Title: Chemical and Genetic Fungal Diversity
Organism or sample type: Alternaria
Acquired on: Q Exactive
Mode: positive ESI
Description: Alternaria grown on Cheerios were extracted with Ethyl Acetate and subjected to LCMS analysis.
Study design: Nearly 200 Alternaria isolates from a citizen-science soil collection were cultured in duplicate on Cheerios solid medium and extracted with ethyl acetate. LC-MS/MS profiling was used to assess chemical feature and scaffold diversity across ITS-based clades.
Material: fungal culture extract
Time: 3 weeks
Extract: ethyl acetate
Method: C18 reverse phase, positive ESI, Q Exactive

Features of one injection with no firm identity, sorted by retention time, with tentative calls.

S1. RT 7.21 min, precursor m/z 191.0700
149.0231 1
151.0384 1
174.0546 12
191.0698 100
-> Probably not a sample metabolite as such: calcium adduct ion, CaC5H15N2O3+. This scan alone may not settle the call.

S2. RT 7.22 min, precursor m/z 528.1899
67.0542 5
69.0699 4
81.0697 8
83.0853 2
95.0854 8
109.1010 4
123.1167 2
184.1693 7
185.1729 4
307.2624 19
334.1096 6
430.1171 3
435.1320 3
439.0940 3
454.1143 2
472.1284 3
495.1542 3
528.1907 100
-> Mass differences fit C4H8 to 472.1284. By mass alone: 95.0854 C7H11+, 81.0697 C6H9+, 67.0542 C5H7+. Candidate ion formulas, none certain: C24H36NO8P2+, score 0.14. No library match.

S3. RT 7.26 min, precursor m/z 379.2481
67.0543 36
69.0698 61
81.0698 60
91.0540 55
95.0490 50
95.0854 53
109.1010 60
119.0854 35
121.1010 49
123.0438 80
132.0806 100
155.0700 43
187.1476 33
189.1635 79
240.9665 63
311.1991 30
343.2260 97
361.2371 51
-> Mass differences fit H2O to 361.2371. Likely formula C22H34O5 ([M+H]+, ion C22H35O5+). Likely class: Prenol lipids.
